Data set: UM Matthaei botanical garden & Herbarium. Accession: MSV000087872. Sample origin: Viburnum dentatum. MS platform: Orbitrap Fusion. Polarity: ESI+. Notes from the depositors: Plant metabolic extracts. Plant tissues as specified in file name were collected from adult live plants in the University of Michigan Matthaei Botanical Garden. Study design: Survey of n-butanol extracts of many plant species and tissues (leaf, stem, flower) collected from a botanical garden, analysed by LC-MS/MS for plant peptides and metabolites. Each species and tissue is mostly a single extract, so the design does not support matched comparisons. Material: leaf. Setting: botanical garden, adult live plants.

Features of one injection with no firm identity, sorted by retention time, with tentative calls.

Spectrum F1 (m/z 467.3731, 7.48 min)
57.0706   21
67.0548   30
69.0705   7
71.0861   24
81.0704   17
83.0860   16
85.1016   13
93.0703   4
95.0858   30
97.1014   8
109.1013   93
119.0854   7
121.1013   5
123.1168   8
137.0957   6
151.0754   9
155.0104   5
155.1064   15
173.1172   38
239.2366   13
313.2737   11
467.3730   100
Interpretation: Ion formula probably C28H51O5+.
Fragment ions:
m/z 467.3730 C28H51O5+ (precursor)
m/z 313.2737 C19H37O3+
m/z 239.2366 C16H31O+
m/z 173.1172 C9H17O3+
m/z 155.1064 C9H15O2+
m/z 151.0754 C9H11O2+
m/z 137.0957 C9H13O+
m/z 123.1168 C9H15+
m/z 121.1013 C9H13+
m/z 119.0854 C9H11+
m/z 109.1013 C8H13+
m/z 97.1014 C7H13+
m/z 95.0858 C7H11+
m/z 93.0703 C7H9+
m/z 85.1016 C6H13+
m/z 83.0860 C6H11+
m/z 81.0704 C6H9+
m/z 71.0861 C5H11+
m/z 69.0705 C5H9+
m/z 67.0548 C5H7+
m/z 57.0706 C4H9+

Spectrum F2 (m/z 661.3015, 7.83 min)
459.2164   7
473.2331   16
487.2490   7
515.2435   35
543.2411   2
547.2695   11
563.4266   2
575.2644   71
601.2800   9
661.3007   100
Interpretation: Formula candidates: C38H45O10+ 0.13. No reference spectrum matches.

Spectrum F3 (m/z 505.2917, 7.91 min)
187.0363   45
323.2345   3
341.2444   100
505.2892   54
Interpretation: Formula candidates: C25H46O8P+ 0.58; C30H42NaO5+ 0.13. If right, neutral C25H45O8P, [M+H]+. Assuming C25H46O8P+: peaks explained: 341.2444 C16H38O5P+, 187.0363 C4H12O6P+. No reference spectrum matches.

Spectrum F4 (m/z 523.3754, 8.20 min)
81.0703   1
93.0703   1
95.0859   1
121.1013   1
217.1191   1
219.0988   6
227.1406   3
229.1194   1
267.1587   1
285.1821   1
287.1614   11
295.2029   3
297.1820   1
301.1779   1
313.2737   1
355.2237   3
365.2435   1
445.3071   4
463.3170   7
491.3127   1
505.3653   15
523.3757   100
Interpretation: Ion formula probably C32H52NaO4+.
Fragment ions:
m/z 523.3757 C32H52NaO4+ (precursor)
m/z 505.3653 C32H50NaO3+ (loss of H2O)
m/z 355.2237 C21H32NaO3+
m/z 313.2737 C19H37O3+
m/z 301.1779 C17H26NaO3+
m/z 297.1820 C18H26NaO2+
m/z 295.2029 C19H28NaO+
m/z 287.1614 C16H24NaO3+
m/z 285.1821 C17H26NaO2+
m/z 267.1587 C15H23O4+
m/z 229.1194 C13H18NaO2+
m/z 227.1406 C14H20NaO+
m/z 219.0988 C11H16NaO3+
m/z 121.1013 C9H13+
m/z 95.0859 C7H11+
m/z 93.0703 C7H9+
m/z 81.0703 C6H9+

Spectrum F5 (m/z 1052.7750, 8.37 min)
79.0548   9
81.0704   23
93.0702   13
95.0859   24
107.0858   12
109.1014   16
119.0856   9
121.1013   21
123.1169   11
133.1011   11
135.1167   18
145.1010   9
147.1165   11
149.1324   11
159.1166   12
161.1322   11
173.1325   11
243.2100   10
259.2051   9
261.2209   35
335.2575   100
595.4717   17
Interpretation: Low-mass fragments fit 173.1325 C13H17+, 161.1322 C12H17+, 159.1166 C12H15+, 149.1324 C11H17+, 147.1165 C11H15+, 145.1010 C11H13+, 135.1167 C10H15+, 133.1011 C10H13+, 123.1169 C9H15+, 121.1013 C9H13+, 119.0856 C9H11+, 109.1014 C8H13+, 107.0858 C8H11+, 95.0859 C7H11+, 93.0702 C7H9+, 81.0704 C6H9+, 79.0548 C6H7+. Formula: undetermined. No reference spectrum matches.

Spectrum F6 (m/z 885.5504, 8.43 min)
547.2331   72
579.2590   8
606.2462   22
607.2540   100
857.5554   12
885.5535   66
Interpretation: [M+H]+ of C55H72N4O6; a weak lead is Pheophytin-b, C=Cc1c(C)c2cc3nc(c4c5[nH]c(cc6nc(cc1[nH]2)C(C=O)=C6CC)c(C)c5C(=O)C4C(=O)OC)C(CCC(=O)OCC=C(C)CCCC(C)CCCC(C)CCCC(C)C)C3C or something close to it.
Fragment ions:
m/z 885.5535 C55H73N4O6+ (precursor)
m/z 857.5554 C54H73N4O5+ (loss of CO)
m/z 607.2540 C35H35N4O6+
m/z 606.2462 C35H34N4O6+•
m/z 579.2590 C34H35N4O5+
m/z 547.2331 C33H31N4O4+
Ranked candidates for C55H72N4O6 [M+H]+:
67% Pheophytin-b, C=Cc1c(C)c2cc3nc(c4c5[nH]c(cc6nc(cc1[nH]2)C(C=O)=C6CC)c(C)c5C(=O)C4C(=O)OC)C(CCC(=O)OCC=C(C)CCCC(C)CCCC(C)CCCC(C)C)C3C
33% none of these

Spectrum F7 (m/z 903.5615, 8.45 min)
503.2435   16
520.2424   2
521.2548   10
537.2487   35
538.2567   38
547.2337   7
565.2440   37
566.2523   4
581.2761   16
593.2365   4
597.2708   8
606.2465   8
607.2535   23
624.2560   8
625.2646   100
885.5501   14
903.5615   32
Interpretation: [M+H]+ of C55H74N4O7; a weak lead is C=Cc1c(C)c2cc3nc(c4c5nc(cc6[nH]c(cc1[nH]2)c(C)c6CC)C(C)=C5C(=O)OC4(O)C(=O)OC)C(CCC(=O)OCC=C(C)CCCC(C)CCCC(C)CCCC(C)C)C3C or something close to it.
Fragment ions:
m/z 903.5615 C55H75N4O7+ (precursor)
m/z 885.5501 C55H73N4O6+ (loss of H2O)
m/z 625.2646 C35H37N4O7+
m/z 607.2535 C35H35N4O6+
m/z 597.2708 C34H37N4O6+
m/z 581.2761 C34H37N4O5+
m/z 565.2440 C33H33N4O5+
m/z 547.2337 C33H31N4O4+
m/z 538.2567 C29H36N3O7+
m/z 537.2487 C32H33N4O4+
Ranked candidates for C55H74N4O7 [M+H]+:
63% C=Cc1c(C)c2cc3nc(c4c5nc(cc6[nH]c(cc1[nH]2)c(C)c6CC)C(C)=C5C(=O)OC4(O)C(=O)OC)C(CCC(=O)OCC=C(C)CCCC(C)CCCC(C)CCCC(C)C)C3C
37% none of these

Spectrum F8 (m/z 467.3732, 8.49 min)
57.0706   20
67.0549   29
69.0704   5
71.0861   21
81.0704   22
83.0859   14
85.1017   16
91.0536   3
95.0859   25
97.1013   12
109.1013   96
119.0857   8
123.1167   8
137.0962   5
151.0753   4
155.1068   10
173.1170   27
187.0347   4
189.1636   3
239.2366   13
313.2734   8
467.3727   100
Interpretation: Ion formula probably C28H51O5+.
Fragment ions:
m/z 467.3727 C28H51O5+ (precursor)
m/z 313.2734 C19H37O3+
m/z 239.2366 C16H31O+
m/z 173.1170 C9H17O3+
m/z 155.1068 C9H15O2+
m/z 151.0753 C9H11O2+
m/z 137.0962 C9H13O+
m/z 123.1167 C9H15+
m/z 119.0857 C9H11+
m/z 109.1013 C8H13+
m/z 97.1013 C7H13+
m/z 95.0859 C7H11+
m/z 85.1017 C6H13+
m/z 83.0859 C6H11+
m/z 81.0704 C6H9+
m/z 71.0861 C5H11+
m/z 69.0704 C5H9+
m/z 67.0549 C5H7+
m/z 57.0706 C4H9+
